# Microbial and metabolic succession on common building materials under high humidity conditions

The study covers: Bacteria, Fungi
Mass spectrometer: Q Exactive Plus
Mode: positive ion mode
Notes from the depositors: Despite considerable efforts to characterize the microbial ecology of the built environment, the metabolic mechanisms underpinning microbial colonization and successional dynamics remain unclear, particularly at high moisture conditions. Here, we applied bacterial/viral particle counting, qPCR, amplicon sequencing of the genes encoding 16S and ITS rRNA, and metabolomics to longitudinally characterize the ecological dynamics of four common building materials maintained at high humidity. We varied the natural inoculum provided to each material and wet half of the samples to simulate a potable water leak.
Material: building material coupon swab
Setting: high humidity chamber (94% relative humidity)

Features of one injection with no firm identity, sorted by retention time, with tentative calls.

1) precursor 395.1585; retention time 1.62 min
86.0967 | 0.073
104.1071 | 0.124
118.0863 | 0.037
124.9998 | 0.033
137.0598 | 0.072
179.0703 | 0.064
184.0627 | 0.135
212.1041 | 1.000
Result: Low-mass fragments fit 104.1071 C5H14NO+, 86.0967 C5H12N+. No confident formula. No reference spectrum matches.

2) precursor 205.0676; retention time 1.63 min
60.0814 | 0.091
61.0401 | 0.021
85.0287 | 0.560 C4H5O2+
86.0320 | 0.046
86.0967 | 0.043
138.0546 | 0.024
145.0491 | 0.018
146.9716 | 0.078
149.0228 | 0.224
205.0677 | 1.000 C6H14NaO6+ (precursor)
Result: [M+Na]+ of C6H14O6; probably Mannitol, OCC(O)C(O)C(O)C(O)CO or a near isomer. Class: Organooxygen compounds. Estimated probability 0.89.
Possible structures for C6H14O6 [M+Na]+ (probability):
- Mannitol, OCC(O)C(O)C(O)C(O)CO, p=0.89
- something else, p=0.11

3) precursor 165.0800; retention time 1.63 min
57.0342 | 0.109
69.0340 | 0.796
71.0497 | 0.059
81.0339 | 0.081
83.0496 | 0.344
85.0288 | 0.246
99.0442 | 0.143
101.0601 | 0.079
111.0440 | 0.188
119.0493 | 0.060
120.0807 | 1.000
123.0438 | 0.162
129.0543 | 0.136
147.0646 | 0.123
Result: Low-mass fragments fit 120.0807 C8H10N+, 111.0440 C6H7O2+, 99.0442 C5H7O2+, 71.0497 C4H7O+, 57.0342 C3H5O+. No confident formula. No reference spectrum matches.

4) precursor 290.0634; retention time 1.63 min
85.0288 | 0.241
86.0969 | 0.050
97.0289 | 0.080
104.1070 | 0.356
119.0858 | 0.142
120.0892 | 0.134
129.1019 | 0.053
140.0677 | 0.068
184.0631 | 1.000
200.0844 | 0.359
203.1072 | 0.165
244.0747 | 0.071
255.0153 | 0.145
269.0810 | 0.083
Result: Low-mass fragments fit 104.1070 C5H14NO+, 97.0289 C5H5O2+, 85.0288 C4H5O2+. No confident formula. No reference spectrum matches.

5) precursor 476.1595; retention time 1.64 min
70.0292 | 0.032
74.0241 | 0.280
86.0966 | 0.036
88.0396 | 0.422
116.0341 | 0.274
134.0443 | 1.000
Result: Low-mass fragments fit 116.0341 C4H6NO3+, 88.0396 C3H6NO2+, 74.0241 C2H4NO2+. No confident formula. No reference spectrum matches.

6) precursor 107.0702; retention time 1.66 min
56.9655 | 0.125
71.0497 | 1.000 C4H7O+ (loss of 2 H2O)
75.0103 | 0.088
79.0548 | 0.115
84.0154 | 0.188
89.0600 | 0.038
91.0545 | 0.146
93.0204 | 0.115
105.0702 | 0.036
Result: [M+H]+ of C4H10O3; best candidate, uncertain: 1,2,4-Butanetriol, OCCC(O)CO. Estimated probability 0.55.
Possible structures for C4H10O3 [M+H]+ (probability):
- 1,2,4-Butanetriol, OCCC(O)CO, p=0.55
- 1-Deoxy-threitol, CC(O)C(O)CO, p=0.21
- 2-methylpropane-1,1,2-triol, CC(C)(O)C(O)O, p=0.04
- something else, p=0.20

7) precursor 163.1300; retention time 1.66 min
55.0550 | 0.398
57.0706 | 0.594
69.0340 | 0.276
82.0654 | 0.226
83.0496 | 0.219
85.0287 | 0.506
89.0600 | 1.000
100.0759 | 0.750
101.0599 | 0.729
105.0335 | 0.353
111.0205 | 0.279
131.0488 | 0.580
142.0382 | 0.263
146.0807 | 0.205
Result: Low-mass fragments fit 89.0600 C4H9O2+. No confident formula. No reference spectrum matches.

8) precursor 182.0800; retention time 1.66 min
61.0290 | 0.068 C2H5O2+
69.0340 | 1.000 C4H5O+
83.0495 | 0.251 C5H7O+ (loss of C4H5NO2)
85.0288 | 0.165 C4H5O2+ (loss of C5H7NO)
87.0444 | 0.078 C4H7O2+ (loss of C5H5NO)
99.0443 | 0.138 C5H7O2+ (loss of C4H5NO)
111.0441 | 0.161 C6H7O2+ (loss of C3H5NO)
119.0491 | 0.063 C8H7O+ (loss of CH5NO2)
123.0440 | 0.093 C7H7O2+ (loss of C2H5NO)
129.0544 | 0.127 C6H9O3+ (loss of C3H3N)
136.0754 | 0.321 C8H10NO+ tyrosine immonium
147.0439 | 0.076 C9H7O2+ (loss of H2O + NH3)
147.0647 | 0.154
165.0542 | 0.164 C9H9O3+ (loss of NH3)
Result: [M+H]+ of C9H11NO3, probably Tyrosine, NC(Cc1ccc(O)cc1)C(=O)O. Estimated probability 0.88.
Possible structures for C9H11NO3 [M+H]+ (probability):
- Tyrosine, NC(Cc1ccc(O)cc1)C(=O)O, p=0.88
- something else, p=0.12

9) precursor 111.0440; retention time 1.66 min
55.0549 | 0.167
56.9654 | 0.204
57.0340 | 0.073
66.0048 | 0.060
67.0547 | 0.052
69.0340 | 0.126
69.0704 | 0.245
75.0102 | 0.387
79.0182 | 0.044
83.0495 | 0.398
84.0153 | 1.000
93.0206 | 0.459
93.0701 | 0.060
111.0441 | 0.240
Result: The ion is C6H7O2+. Possibly formed in the source. Some main peaks are unassigned, so the spectrum may be mixed.

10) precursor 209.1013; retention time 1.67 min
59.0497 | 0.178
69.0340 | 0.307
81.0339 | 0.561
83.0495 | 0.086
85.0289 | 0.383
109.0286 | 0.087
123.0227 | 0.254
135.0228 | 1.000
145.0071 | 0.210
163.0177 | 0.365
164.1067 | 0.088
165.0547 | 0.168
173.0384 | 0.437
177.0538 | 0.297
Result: Ion C8H17O6+, likely [M+H]+ of C8H16O6; structure open.

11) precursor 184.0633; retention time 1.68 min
69.0340 | 0.144 C4H5O+
83.0494 | 0.032
85.0286 | 0.034
86.0967 | 0.058 C5H12N+ (loss of H2O4S)
104.1071 | 0.917 C5H14NO+ (loss of SO3)
184.0628 | 1.000 C5H14NO4S+ (precursor)
Result: Tentative composition C5H14NO4S+. Estimated probability 0.83.

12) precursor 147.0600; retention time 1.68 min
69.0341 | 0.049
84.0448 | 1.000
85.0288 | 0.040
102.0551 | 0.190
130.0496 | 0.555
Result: Low-mass fragments fit 84.0448 C4H6NO+. No confident formula. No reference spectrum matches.

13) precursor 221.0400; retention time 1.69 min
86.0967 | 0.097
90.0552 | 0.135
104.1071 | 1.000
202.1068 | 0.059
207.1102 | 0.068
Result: Low-mass fragments fit 90.0552 C3H8NO2+. No confident formula. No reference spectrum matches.

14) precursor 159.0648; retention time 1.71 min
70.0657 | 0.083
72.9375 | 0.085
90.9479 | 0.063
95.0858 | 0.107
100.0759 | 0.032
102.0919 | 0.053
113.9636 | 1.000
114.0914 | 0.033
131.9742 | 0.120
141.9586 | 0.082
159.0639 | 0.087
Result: Reads as inorganic or metal-containing ion. Estimated probability 0.80.

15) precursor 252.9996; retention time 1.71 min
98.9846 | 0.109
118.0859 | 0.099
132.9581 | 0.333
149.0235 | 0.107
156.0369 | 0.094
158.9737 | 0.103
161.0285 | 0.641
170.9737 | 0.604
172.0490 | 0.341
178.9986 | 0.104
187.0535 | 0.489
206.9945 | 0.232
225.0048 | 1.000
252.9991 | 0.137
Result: Losses from the precursor: CO to 225.0048, CH2O2 to 206.9945, C2H2O3 to 178.9986. No confident formula. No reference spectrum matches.

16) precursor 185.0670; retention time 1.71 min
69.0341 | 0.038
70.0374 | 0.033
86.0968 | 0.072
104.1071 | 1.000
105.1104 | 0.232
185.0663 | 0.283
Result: [M+H]+ of C5H13NO4S, probably choline sulfate, C[N+](C)(C)CCOS(=O)(=O)[O-]. Class: Organic sulfuric acids and derivatives. What was isolated is the M+1 isotope of that ion. Estimated probability 0.77.

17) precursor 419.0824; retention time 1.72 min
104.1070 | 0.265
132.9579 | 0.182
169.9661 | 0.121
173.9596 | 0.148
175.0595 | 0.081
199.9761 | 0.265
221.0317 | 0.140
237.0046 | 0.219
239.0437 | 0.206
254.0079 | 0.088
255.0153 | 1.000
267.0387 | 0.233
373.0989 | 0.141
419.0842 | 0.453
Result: Low-mass fragments fit 104.1070 C5H14NO+. Formula candidates: C12H20N4NaO9S+ (89% of fragment height). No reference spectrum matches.

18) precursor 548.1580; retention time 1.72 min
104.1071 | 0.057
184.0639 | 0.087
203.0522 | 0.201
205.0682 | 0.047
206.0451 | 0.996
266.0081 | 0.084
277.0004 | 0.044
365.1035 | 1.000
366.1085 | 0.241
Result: Low-mass fragments fit 104.1071 C5H14NO+. Formula candidates: C26H30NO10S+ (91% of fragment height). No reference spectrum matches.

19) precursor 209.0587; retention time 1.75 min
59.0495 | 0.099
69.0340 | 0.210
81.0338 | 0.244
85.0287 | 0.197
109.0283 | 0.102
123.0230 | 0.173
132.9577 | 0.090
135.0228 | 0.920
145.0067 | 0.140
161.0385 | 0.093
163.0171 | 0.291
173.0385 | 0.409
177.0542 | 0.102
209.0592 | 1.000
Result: Losses from the precursor: 2 H2O to 173.0385, C2H6O to 163.0171. Low-mass fragments fit 109.0283 C6H5O2+, 85.0287 C4H5O2+, 81.0338 C5H5O+, 69.0340 C4H5O+, 59.0495 C3H7O+. Formula candidates: C14H9O2+ (73% of fragment height); C6H13N2O4S+ (76% of fragment height). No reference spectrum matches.

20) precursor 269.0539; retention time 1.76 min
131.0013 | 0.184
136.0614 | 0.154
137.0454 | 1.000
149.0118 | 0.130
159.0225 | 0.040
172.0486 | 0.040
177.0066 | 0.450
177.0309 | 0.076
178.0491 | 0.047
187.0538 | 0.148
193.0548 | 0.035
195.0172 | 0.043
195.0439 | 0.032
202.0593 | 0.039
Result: Reads as metal adduct ion. This scan alone may not settle the call. Estimated probability 0.69.

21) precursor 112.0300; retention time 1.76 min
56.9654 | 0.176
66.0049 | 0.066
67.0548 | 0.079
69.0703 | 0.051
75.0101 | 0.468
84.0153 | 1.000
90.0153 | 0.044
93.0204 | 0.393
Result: No confident formula. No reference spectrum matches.

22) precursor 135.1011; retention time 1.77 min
57.0341 | 0.177 C3H5O+ (loss of C3H10O2)
59.0497 | 0.052 C3H7O+ (loss of C3H8O2)
69.0339 | 0.445 C4H5O+ (loss of C2H10O2)
71.0496 | 0.075 C4H7O+ (loss of C2H8O2)
73.0289 | 0.076 C3H5O2+ (loss of C3H10O)
73.0652 | 1.000 C4H9O+ (*CCOCC)
74.0684 | 0.037
89.0599 | 0.219 C4H9O2+ (loss of C2H6O)
91.0544 | 0.031
95.0493 | 0.079
99.0442 | 0.085
107.0491 | 0.092
117.0546 | 0.039
Result: [M+H]+ of C6H14O3, probably 2-(2-Ethoxyethoxy)ethanol, CCOCCOCCO. Class: Organooxygen compounds. Estimated probability 0.77.
Possible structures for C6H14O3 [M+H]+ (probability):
- 2-(2-Ethoxyethoxy)ethanol, CCOCCOCCO, p=0.77
- something else, p=0.23

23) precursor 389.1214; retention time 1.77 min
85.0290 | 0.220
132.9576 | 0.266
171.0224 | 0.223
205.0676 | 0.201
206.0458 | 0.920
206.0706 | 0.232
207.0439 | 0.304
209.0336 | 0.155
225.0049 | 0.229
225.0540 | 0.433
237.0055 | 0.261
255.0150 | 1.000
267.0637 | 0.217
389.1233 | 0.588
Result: Low-mass fragments fit 85.0290 C4H5O2+. No confident formula. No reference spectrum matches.

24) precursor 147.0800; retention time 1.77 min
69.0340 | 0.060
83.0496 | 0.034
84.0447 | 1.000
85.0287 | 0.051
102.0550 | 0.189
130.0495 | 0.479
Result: Low-mass fragments fit 69.0340 C4H5O+. No confident formula. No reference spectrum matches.

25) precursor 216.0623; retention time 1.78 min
62.0606 | 0.328 C2H8NO+
69.0340 | 0.124 C4H5O+
69.0704 | 1.000 C5H9+
83.0496 | 0.119 C5H7O+
89.0601 | 0.119 C4H9O2+
98.9845 | 0.230 H4O4P+
109.1012 | 0.388
111.0442 | 0.464
111.1167 | 0.757
127.1116 | 0.593
155.0700 | 0.930
173.0211 | 0.110 C3H10O6P+ (loss of C2H5N)
173.0806 | 0.966
175.0580 | 0.250
Result: [M+H]+ of C5H14NO6P; best candidate, uncertain: glycerol-3-phosphoethanolamine, NCCOP(=O)(O)OCC(O)CO. Estimated probability 0.68.
Possible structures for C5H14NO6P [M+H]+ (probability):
- glycerol-3-phosphoethanolamine, NCCOP(=O)(O)OCC(O)CO, p=0.68
- something else, p=0.32

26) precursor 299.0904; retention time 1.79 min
57.0342 | 0.433 C3H5O+
85.0288 | 0.309 C4H5O2+
97.0286 | 0.294 C5H5O2+
103.0391 | 0.535 C4H7O3+
135.0232 | 0.247
159.0235 | 0.265
170.9740 | 0.226
171.0236 | 0.229
177.0331 | 0.511
189.0338 | 0.242
202.0593 | 0.442
207.0176 | 0.259
225.0048 | 0.956
299.0894 | 1.000 C17H15O5+ (precursor)
Result: Tentative composition C17H15O5+. Estimated probability 0.59.

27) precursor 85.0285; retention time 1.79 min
55.0187 | 0.027 C3H3O+ (loss of CH2O)
56.9655 | 0.044
57.0341 | 0.060 C3H5O+ (loss of CO)
67.0171 | 0.043 C4H3O+ (loss of H2O)
71.0735 | 0.041
72.9185 | 0.026
85.0288 | 1.000 C4H5O2+ (precursor)
Result: Tentative composition C4H5O2+. Possibly formed in the source. Estimated probability 0.82.

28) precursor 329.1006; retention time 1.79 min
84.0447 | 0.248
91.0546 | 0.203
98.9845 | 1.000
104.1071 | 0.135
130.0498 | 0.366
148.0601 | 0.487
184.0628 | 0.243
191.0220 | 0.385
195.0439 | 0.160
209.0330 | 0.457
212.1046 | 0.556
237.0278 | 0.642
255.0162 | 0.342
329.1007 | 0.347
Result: Low-mass fragments fit 130.0498 C5H8NO3+, 104.1071 C5H14NO+, 91.0546 C7H7+, 84.0447 C4H6NO+. No confident formula. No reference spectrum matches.

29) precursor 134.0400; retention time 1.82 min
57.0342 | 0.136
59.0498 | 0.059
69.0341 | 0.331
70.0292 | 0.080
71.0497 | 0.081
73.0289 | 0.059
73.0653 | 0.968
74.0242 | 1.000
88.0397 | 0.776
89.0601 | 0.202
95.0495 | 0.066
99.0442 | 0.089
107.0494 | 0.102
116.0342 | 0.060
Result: Low-mass fragments fit 89.0601 C4H9O2+, 73.0653 C4H9O+, 73.0289 C3H5O2+, 71.0497 C4H7O+, 70.0292 C3H4NO+, 59.0498 C3H7O+, 57.0342 C3H5O+. No confident formula. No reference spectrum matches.
